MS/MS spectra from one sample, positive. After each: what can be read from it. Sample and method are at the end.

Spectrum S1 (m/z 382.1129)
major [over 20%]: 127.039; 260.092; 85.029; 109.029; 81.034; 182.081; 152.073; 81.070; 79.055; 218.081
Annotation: Tentative composition C17H20NO9+. Estimated probability 0.78. Retention 1.9 min.
Peak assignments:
  260.092 = C14H14NO4+
  218.081 = C12H12NO3+
  182.081 = C9H12NO3+
  127.039 = C6H7O3+
  109.029 = C6H5O2+
  85.029 = C4H5O2+
  81.070 = C6H9+
  81.034 = C5H5O+
  79.055 = C6H7+

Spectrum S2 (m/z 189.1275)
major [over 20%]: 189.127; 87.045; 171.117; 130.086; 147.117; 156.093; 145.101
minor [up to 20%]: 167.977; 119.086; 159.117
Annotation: Composition C13H17O+; not identified further. This scan alone may not settle the call. Retention 2.1 min.

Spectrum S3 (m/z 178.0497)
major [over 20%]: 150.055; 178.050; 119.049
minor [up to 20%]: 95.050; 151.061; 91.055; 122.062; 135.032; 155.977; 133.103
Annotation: C9H8NO3+; most likely C9H7NO3 as [M+H]+. No structure assigned. Estimated probability 0.84. Retention 1.6 min.
Peak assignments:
  178.050 = precursor
  150.055 = C8H8NO2+
  119.049 = C8H7O+
  95.050 = C6H7O+
  91.055 = C7H7+

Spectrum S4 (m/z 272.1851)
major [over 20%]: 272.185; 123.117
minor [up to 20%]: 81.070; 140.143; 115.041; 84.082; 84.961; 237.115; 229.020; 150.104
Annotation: C14H26NO4+; most likely C14H25NO4 as [M+H]+. No structure assigned. This scan alone may not settle the call. Estimated probability 0.74. Retention 1.9 min.
Peak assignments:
  272.185 = precursor
  140.143 = C9H18N+
  81.070 = C6H9+
Possible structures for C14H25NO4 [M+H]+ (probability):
  CC1(C)CC(OC(=O)CCCC(=O)O)CC(C)(C)N1 25%
  COC(=O)CCC(=O)OC1CC(C)(C)NC(C)(C)C1 6%
  CC(CC(=O)OC1CC(C)(C)NC(C)(C)C1)C(=O)O 4%
  other 65%

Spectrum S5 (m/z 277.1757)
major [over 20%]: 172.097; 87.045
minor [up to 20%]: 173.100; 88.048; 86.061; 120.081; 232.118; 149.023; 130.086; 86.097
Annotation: Tentative composition C12H25N2O5+. Estimated probability 0.90. Retention 2.1 min.
Peak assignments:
  172.097 = C8H14NO3+
  87.045 = C4H7O2+

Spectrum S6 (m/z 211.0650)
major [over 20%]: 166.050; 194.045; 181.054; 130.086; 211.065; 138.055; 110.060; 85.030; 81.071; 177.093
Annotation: Precursor loses CH2O to 181.054. Retention 1.8 min.

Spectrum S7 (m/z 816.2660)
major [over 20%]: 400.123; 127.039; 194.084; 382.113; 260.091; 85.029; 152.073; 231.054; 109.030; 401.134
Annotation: C34H46N3O20+; most likely C17H21NO10 as [2M+NH4]+. No structure assigned. This ion alone may not settle the call. Estimated probability 0.87. Retention 2.1 min.
Peak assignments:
  382.113 = C17H20NO9+
  260.091 = C14H14NO4+
  231.054 = C12H9NO4+•
  194.084 = C13H10N2+•
  127.039 = C6H7O3+
  85.029 = C4H5O2+

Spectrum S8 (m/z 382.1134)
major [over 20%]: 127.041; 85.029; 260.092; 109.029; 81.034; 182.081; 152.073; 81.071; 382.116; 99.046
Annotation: Tentative composition C17H20NO9+. Estimated probability 0.78. Retention 1.7 min.
Peak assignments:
  382.116 = precursor
  260.092 = C14H14NO4+
  182.081 = C9H12NO3+
  109.029 = C6H5O2+
  85.029 = C4H5O2+
  81.034 = C5H5O+

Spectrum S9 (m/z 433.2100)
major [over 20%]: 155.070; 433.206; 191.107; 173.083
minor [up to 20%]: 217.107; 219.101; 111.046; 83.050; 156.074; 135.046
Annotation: [M+H]+ of C20H32O10; best candidate, uncertain: 1,4,7,14,17,20-hexaoxacyclohexacosane-8,13,21,26-tetrone, O=C1CCCCC(=O)OCCOCCOC(=O)CCCCC(=O)OCCOCCO1. Estimated probability 0.64. Retention 1.7 min.
Peak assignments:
  433.206 = precursor
  219.101 = C13H15O3+
  217.107 = C10H17O5+
  191.107 = C12H15O2+
  155.070 = C8H11O3+
  83.050 = C5H7O+
Possible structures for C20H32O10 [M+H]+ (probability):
  1,4,7,14,17,20-hexaoxacyclohexacosane-8,13,21,26-tetrone, O=C1CCCCC(=O)OCCOCCOC(=O)CCCCC(=O)OCCOCCO1 64%
  other 36%

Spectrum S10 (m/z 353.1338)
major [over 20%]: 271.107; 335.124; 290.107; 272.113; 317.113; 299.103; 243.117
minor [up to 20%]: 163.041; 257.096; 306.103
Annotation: C16H21N2O7+; most likely C16H20N2O7 as [M+H]+. No structure assigned. This scan alone may not settle the call. Estimated probability 0.70. Retention 1.7 min.
Peak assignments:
  335.124 = C16H19N2O6+
  317.113 = C16H17N2O5+
  299.103 = C16H15N2O4+
  271.107 = C15H15N2O3+

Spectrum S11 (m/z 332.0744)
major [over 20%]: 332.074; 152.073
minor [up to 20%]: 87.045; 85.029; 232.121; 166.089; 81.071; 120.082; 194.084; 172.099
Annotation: Composition C14H15NNaO7+; not identified further. This ion alone may not settle the call. Retention 1.7 min.

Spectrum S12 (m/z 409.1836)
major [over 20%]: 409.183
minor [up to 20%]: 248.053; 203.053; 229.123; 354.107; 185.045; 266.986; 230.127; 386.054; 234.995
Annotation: Tentative composition C19H30NaO8+. This scan alone may not settle the call. Estimated probability 0.82. Retention 1.8 min.
Peak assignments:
  409.183 = precursor
  248.053 = C9H12O8+•
  203.053 = C6H12NaO6+
  185.045 = C8H9O5+

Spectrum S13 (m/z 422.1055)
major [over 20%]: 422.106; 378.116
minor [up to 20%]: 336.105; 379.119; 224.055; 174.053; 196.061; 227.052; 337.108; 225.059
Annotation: C17H21NNaO10+; most likely C17H21NO10 as [M+Na]+. No structure assigned. This scan alone may not settle the call. Estimated probability 0.84. Retention 2.1 min.
Peak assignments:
  422.106 = precursor
  378.116 = C16H21NNaO8+
  336.105 = C14H19NNaO7+
  227.052 = C8H12NaO6+
  224.055 = C10H10NO5+
  196.061 = C9H10NO4+
  174.053 = C8H9NNaO2+

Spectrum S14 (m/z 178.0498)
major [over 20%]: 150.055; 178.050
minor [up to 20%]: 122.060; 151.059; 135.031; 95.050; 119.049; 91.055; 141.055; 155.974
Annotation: C9H8NO3+; most likely C9H7NO3 as [M+H]+. No structure assigned. Estimated probability 0.81. Retention 1.7 min.
Peak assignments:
  178.050 = precursor
  150.055 = C8H8NO2+
  122.060 = C7H8NO+
  119.049 = C8H7O+
  95.050 = C6H7O+
Possible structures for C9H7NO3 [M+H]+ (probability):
  5-Methoxyisatin, COc1ccc2c(c1)C(=O)C(=O)N2 18%
  other 82%

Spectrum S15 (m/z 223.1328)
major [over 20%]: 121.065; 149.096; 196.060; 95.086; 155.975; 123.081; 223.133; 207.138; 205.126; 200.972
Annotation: Composition C13H19O3+; not identified further. Retention 1.8 min.

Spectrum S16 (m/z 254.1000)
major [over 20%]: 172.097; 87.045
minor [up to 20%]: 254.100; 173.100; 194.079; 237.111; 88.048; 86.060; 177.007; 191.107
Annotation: [M+Na]+ of C10H17NO5; best candidate, uncertain: 2-[acetyl(2-acetyloxyethyl)amino]ethyl acetate, CC(=O)OCCN(CCOC(C)=O)C(C)=O. Likely class: Carboxylic acids and derivatives. Estimated probability 0.64. Retention 2.1 min.
Peak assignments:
  254.100 = precursor
  194.079 = C8H13NNaO3+
  172.097 = C8H14NO3+
  87.045 = C4H7O2+
Possible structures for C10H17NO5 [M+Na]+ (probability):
  2-[acetyl(2-acetyloxyethyl)amino]ethyl acetate, CC(=O)OCCN(CCOC(C)=O)C(C)=O 64%
  other 36%

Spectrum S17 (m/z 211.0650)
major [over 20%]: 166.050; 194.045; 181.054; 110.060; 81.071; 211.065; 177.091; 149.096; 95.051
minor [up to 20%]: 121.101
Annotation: Precursor loses CH2O to 181.054. By mass alone: 110.060 C6H8NO+, 81.071 C6H9+. Retention 2.0 min.

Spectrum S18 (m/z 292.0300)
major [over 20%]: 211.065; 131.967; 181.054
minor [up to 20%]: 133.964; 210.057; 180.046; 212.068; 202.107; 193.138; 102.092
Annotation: Unknown. Retention 1.9 min.

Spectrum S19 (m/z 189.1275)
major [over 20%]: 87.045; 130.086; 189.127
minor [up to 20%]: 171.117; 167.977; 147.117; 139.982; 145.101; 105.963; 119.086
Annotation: Composition C13H17O+; not identified further. This scan alone may not settle the call. Some main peaks are unassigned, so the spectrum may be mixed. Retention 2.0 min.

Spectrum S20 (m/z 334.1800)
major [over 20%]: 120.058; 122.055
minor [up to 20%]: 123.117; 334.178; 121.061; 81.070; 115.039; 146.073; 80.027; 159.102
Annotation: C16H29ClNO4+; most likely C16H28ClNO4 as [M+H]+. No structure assigned. Estimated probability 0.76. Retention 2.1 min.
Peak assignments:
  334.178 = precursor
  120.058 = C5H11ClN+
  81.070 = C6H9+
Possible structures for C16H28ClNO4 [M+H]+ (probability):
  CC1(C)CC(OC(=O)CCCC(=O)O)CC(C)(C)N1CCCl (in silico) 14%
  other 86%

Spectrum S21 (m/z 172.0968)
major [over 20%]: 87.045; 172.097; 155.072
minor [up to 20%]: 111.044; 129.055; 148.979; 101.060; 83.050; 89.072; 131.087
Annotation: Tentative composition C8H14NO3+. This scan alone may not settle the call. Estimated probability 0.78. Retention 2.0 min.
Peak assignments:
  172.097 = precursor
  129.055 = C6H9O3+
  111.044 = C6H7O2+
  101.060 = C5H9O2+
  87.045 = C4H7O2+
  83.050 = C5H7O+

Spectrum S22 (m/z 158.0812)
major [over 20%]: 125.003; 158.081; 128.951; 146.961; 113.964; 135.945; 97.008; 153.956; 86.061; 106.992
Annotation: Composition C7H12NO3+; not identified further. This ion alone may not settle the call. Some main peaks are unassigned, so the spectrum may be mixed. Retention 1.8 min.

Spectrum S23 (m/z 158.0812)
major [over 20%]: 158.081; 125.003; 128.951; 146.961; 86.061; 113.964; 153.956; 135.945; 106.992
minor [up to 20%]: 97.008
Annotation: Composition C7H12NO3+; not identified further. This ion alone may not settle the call. Some main peaks are unassigned, so the spectrum may be mixed. Retention 1.9 min.

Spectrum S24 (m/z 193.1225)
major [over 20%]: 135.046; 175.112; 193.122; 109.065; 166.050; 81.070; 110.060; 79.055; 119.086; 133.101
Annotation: Composition C12H17O2+; not identified further. Retention 1.8 min.

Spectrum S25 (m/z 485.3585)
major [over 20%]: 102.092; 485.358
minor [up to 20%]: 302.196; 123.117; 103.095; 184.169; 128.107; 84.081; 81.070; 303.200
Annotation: [M+H]+ of C26H48N2O6, probably CC1(C)CC(OC(=O)CCC(=O)OC2CC(C)(C)N(CCO)C(C)(C)C2)CC(C)(C)N1CCO. Estimated probability 0.72. Retention 1.7 min.
Peak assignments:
  485.358 = precursor
  302.196 = C15H28NO5+
  128.107 = C7H14NO+
  102.092 = C5H12NO+
  84.081 = C5H10N+ tetrahydropyridinium (piperidine type)
Possible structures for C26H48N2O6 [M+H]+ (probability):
  CC1(C)CC(OC(=O)CCC(=O)OC2CC(C)(C)N(CCO)C(C)(C)C2)CC(C)(C)N1CCO 72%
  CCON1C(C)(C)CC(OC(=O)CCC(=O)OC2CC(C)(C)N(OCC)C(C)(C)C2)CC1(C)C 4%
  other 24%

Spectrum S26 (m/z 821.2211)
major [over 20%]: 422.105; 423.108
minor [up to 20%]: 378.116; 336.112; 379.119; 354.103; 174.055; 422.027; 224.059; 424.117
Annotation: C34H42N2NaO20+; most likely C17H21NO10 as [2M+Na]+. No structure assigned. This ion alone may not settle the call. Estimated probability 0.87. Retention 2.1 min.

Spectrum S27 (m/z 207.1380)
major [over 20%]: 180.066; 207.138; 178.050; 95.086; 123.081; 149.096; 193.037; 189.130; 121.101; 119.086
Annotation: C13H19O2+; most likely C13H18O2 as [M+H]+. No structure assigned. Estimated probability 0.79. Retention 1.8 min.
Peak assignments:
  207.138 = precursor
  149.096 = C10H13O+
  123.081 = C8H11O+
  119.086 = C9H11+
  95.086 = C7H11+

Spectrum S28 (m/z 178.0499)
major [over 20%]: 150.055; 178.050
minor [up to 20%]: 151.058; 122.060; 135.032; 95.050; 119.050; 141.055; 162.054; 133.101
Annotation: C9H8NO3+; most likely C9H7NO3 as [M+H]+. No structure assigned. Estimated probability 0.81. Retention 1.8 min.
Peak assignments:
  178.050 = precursor
  150.055 = C8H8NO2+
  122.060 = C7H8NO+
  119.050 = C8H7O+
  95.050 = C6H7O+
Possible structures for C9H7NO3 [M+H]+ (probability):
  5-Methoxyisatin, COc1ccc2c(c1)C(=O)C(=O)N2 18%
  other 82%

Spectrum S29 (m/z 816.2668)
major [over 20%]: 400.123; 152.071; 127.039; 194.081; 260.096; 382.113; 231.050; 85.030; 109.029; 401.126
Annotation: C34H46N3O20+; most likely C17H21NO10 as [2M+NH4]+. No structure assigned. This ion alone may not settle the call. Estimated probability 0.88. Retention 1.9 min.
Peak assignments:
  400.123 = C17H22NO10+
  382.113 = C17H20NO9+
  260.096 = C17H12N2O+•
  194.081 = C10H12NO3+
  152.071 = C8H10NO2+
  127.039 = C6H7O3+
  109.029 = C6H5O2+

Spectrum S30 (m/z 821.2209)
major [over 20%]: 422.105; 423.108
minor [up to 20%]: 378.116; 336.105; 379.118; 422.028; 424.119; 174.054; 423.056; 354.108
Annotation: C34H42N2NaO20+; most likely C17H21NO10 as [2M+Na]+. No structure assigned. This ion alone may not settle the call. Estimated probability 0.88. Retention 1.9 min.
Peak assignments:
  378.116 = C16H21NNaO8+
  336.105 = C14H19NNaO7+

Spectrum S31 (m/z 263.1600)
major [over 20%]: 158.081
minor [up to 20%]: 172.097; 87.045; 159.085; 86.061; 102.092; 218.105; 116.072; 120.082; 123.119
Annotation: Tentative composition C11H23N2O5+. Estimated probability 0.80. Retention 1.9 min.
Peak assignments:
  172.097 = C8H14NO3+
  158.081 = C7H12NO3+
  102.092 = C5H12NO+
  87.045 = C4H7O2+
  86.061 = C4H8NO+
Possible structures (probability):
  NCCOCCOCCNC(=O)CCCC(=O)O as [M+H]+ 6%
  2-(butanoylamino)-5-ethoxy-5-oxopentanoic acid, CCCC(=O)NC(CCC(=O)OCC)C(=O)O as [M+NH4]+ 6%
  other 88%

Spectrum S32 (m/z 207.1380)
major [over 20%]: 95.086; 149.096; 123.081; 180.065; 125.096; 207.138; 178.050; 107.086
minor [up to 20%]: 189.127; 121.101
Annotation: C13H19O2+; most likely C13H18O2 as [M+H]+. No structure assigned. Estimated probability 0.79. Retention 2.1 min.
Peak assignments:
  207.138 = precursor
  189.127 = C13H17O+
  149.096 = C10H13O+
  125.096 = C8H13O+
  123.081 = C8H11O+
  107.086 = C8H11+
  95.086 = C7H11+

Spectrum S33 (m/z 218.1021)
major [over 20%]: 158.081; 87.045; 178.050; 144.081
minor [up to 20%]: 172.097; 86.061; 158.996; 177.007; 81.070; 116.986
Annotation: C9H16NO5+; most likely C9H15NO5 as [M+H]+. No structure assigned. Estimated probability 0.80. Retention 1.8 min.
Peak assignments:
  172.097 = C8H14NO3+
  158.081 = C7H12NO3+
  87.045 = C4H7O2+
  86.061 = C4H8NO+
  81.070 = C6H9+

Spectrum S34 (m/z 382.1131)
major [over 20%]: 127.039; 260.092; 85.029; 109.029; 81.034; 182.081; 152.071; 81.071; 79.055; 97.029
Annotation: Tentative composition C17H20NO9+. Estimated probability 0.78. Retention 1.8 min.
Peak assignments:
  260.092 = C14H14NO4+
  182.081 = C9H12NO3+
  152.071 = C8H10NO2+
  127.039 = C6H7O3+
  109.029 = C6H5O2+
  97.029 = C5H5O2+
  85.029 = C4H5O2+
  81.071 = C6H9+
  81.034 = C5H5O+
  79.055 = C6H7+

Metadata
Source: Zea mays
Acquired on: Q-Exactive
Study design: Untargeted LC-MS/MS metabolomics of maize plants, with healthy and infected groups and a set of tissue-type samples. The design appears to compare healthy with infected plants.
Health: healthy
Method: Q-Exactive LC-MS/MS
Dataset: 3D-Maize I
Repository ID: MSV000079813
